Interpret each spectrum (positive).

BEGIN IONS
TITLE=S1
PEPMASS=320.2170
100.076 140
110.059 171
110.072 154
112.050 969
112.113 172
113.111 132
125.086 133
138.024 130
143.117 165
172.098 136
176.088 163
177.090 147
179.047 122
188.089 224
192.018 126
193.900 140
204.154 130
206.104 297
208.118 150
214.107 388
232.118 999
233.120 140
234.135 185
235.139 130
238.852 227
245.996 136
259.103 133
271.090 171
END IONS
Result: Fragments with one fitting formula: 172.098 C8H14NO3+, 112.113 C7H14N+, 100.076 C5H10NO+. RT 61 s. CE 15.

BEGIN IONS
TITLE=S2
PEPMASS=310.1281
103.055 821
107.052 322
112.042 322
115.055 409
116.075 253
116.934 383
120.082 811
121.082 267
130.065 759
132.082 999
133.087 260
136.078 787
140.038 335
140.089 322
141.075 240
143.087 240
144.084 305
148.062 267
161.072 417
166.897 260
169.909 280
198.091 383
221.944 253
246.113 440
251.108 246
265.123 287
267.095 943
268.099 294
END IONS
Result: Best ion formula, uncertain: C15H20NO6+. This scan alone may not settle the call. Some main peaks are unassigned, so the spectrum may be mixed. RT 96 s. CE 15.

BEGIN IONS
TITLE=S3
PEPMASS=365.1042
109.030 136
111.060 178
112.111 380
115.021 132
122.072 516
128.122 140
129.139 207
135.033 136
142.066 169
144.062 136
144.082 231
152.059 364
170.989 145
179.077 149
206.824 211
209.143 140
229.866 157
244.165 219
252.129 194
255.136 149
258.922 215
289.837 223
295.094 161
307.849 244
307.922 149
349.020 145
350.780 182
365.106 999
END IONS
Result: Fragments with one fitting formula: 144.082 C10H10N+, 142.066 C10H8N+, 129.139 C7H17N2+. RT 229 s. CE 15.

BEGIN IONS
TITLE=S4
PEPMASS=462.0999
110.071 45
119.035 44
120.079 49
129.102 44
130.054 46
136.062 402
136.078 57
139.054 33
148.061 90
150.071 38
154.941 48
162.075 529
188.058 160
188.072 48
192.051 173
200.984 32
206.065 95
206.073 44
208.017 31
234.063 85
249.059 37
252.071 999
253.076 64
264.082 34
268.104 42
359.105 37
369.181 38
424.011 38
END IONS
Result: Best ion formula, uncertain: C15H21N5O10P+. Estimated probability 0.76. RT 231 s. CE 15.
Peak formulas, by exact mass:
234.063 C9H8N5O3+
188.072 C11H10NO2+
188.058 C8H6N5O+
136.062 C5H6N5+
129.102 C6H13N2O+
110.071 C5H8N3+

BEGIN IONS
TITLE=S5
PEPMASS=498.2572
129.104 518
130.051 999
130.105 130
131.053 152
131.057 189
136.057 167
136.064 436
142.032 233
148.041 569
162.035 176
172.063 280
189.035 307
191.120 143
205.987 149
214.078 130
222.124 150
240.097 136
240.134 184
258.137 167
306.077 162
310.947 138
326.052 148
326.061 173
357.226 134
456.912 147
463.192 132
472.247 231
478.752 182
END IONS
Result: Fragments with one fitting formula: 130.051 C5H8NO3+. The spectrum may be mixed. RT 329 s. CE 15.

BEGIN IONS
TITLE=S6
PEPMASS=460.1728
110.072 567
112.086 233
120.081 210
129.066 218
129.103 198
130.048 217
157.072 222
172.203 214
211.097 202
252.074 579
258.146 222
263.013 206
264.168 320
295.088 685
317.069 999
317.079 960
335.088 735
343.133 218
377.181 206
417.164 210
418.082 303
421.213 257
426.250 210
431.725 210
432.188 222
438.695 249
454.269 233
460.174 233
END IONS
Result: Fragments with one fitting formula: 129.103 C6H13N2O+, 129.066 C5H9N2O2+, 120.081 C8H10N+. The spectrum may be mixed. RT 338 s. CE 15.

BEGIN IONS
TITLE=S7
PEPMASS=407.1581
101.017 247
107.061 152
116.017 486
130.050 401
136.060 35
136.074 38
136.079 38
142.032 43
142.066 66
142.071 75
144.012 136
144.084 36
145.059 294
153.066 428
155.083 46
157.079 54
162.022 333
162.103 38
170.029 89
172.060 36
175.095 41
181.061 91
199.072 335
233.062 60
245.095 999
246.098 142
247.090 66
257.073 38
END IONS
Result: Best ion formula, uncertain: C15H27N4O7S+. Estimated probability 0.53. RT 354 s. CE 15.
Peak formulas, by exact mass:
247.090 C13H15N2OS+
245.095 C10H17N2O3S+
199.072 C8H11N2O4+
181.061 C8H9N2O3+
155.083 C7H11N2O2+
153.066 C7H9N2O2+
144.012 C5H6NO2S+
142.032 C6H8NOS+
130.050 C5H8NO3+
116.017 C4H6NOS+
107.061 C6H7N2+
101.017 C3H5N2S+

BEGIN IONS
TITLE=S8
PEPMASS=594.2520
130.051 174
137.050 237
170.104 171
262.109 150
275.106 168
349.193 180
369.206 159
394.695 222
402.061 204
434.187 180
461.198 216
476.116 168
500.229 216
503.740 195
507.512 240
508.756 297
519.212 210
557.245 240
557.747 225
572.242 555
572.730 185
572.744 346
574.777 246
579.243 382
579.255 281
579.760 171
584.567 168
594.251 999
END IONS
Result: Fragments with one fitting formula: 130.051 C5H8NO3+. The spectrum may be mixed. RT 365 s. CE 15.

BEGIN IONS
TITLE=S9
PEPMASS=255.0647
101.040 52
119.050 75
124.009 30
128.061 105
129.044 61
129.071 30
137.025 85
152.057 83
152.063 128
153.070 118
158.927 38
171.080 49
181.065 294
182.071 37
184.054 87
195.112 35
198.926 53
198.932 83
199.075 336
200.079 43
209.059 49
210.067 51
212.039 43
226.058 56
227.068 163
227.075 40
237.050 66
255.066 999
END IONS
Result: Composition C15H11O4+; not identified further. This scan alone may not settle the call. Estimated probability 0.97. RT 377 s. CE 15.
Possible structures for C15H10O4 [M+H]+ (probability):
0.25 Daidzein, O=c1c(-c2ccc(O)cc2)coc2cc(O)ccc12
0.05 Hispidol, O=C1C(=Cc2ccc(O)cc2)Oc2cc(O)ccc21
0.04 5,7-dihydroxyisoflavone, O=c1c(-c2ccccc2)coc2cc(O)cc(O)c12
0.66 not listed
Peak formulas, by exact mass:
255.066 C15H11O4+ precursor
199.075 C13H11O2+ loss of C2O2
181.065 C13H9O+ loss of C2H2O3
171.080 C12H11O+ loss of C3O3
153.070 C12H9+
152.063 C12H8+•
137.025 C7H5O3+
119.050 C8H7O+
101.040 C8H5+

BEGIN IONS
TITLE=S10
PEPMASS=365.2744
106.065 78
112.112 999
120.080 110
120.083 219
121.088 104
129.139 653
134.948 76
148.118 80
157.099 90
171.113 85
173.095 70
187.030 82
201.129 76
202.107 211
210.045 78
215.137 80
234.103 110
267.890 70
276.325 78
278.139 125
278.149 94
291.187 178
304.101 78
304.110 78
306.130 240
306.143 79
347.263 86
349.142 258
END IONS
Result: Fragments with one fitting formula: 129.139 C7H17N2+, 112.112 C7H14N+, 106.065 C7H8N+. The spectrum may be mixed. RT 386 s. CE 15.

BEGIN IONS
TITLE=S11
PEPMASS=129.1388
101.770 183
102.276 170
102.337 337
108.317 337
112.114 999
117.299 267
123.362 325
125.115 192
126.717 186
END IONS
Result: Best ion formula, uncertain: C7H17N2+. Possibly formed in the source. Some main peaks are unassigned, so the spectrum may be mixed. RT 396 s. CE 15.

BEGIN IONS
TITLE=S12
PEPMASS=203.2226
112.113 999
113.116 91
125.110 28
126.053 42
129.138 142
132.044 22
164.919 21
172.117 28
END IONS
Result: Best ion formula, uncertain: C10H27N4+. Some main peaks are unassigned, so the spectrum may be mixed. RT 397 s. CE 15.

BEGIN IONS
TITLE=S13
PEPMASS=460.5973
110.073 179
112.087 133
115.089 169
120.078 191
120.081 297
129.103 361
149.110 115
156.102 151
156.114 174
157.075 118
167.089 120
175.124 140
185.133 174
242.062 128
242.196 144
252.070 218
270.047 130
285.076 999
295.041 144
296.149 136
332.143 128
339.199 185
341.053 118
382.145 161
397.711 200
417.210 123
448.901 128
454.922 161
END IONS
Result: Fragments with one fitting formula: 156.102 C8H14NO2+, 129.103 C6H13N2O+, 120.081 C8H10N+, 112.087 C5H10N3+. The spectrum may be mixed. RT 409 s. CE 15.

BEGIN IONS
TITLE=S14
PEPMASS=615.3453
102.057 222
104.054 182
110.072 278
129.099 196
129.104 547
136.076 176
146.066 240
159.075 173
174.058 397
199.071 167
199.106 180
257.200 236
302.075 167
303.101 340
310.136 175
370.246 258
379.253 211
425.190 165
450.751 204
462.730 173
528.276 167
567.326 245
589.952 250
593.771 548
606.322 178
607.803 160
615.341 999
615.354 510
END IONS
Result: Fragments with one fitting formula: 136.076 C8H10NO+. The spectrum may be mixed. RT 435 s. CE 15.

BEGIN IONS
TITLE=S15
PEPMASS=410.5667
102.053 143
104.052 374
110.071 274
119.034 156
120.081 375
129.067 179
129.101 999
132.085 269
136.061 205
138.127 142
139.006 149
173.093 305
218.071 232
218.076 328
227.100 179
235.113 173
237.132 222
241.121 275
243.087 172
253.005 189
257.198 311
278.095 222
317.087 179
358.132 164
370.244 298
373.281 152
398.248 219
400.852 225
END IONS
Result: Fragments with one fitting formula: 120.081 C8H10N+, 110.071 C5H8N3+. The spectrum may be mixed. RT 435 s. CE 15.

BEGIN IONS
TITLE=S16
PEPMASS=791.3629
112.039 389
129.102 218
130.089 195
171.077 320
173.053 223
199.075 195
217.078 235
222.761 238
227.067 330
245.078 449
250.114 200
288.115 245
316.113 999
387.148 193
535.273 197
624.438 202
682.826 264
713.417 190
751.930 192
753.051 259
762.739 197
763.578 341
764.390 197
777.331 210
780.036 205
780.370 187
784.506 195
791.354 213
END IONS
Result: Fragments with one fitting formula: 171.077 C7H11N2O3+, 112.039 C5H6NO2+. The spectrum may be mixed. RT 440 s. CE 15.

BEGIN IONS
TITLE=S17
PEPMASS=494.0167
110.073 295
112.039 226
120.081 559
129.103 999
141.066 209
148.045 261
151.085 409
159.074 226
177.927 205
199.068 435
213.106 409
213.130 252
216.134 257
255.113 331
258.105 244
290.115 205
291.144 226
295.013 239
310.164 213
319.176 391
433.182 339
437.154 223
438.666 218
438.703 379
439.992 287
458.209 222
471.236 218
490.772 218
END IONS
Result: Fragments with one fitting formula: 141.066 C6H9N2O2+, 129.103 C6H13N2O+, 120.081 C8H10N+, 112.039 C5H6NO2+. The spectrum may be mixed. RT 454 s. CE 15.

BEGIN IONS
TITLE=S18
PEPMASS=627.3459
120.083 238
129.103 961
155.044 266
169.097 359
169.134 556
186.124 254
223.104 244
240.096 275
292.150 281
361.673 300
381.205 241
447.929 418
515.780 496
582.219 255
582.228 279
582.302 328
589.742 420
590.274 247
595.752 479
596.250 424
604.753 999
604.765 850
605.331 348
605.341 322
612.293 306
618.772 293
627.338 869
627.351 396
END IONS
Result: Fragments with one fitting formula: 169.134 C9H17N2O+, 129.103 C6H13N2O+. The spectrum may be mixed. RT 475 s. CE 15.

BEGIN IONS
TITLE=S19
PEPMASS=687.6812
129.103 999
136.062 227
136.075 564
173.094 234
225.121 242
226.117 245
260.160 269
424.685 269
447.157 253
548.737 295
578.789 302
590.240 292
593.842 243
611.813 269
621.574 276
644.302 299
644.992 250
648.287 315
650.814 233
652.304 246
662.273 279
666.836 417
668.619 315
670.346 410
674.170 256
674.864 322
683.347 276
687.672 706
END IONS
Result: Fragments with one fitting formula: 136.062 C5H6N5+, 129.103 C6H13N2O+. The spectrum may be mixed. RT 489 s. CE 15.

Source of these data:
MS platform: Waters SYNAPT G2-S
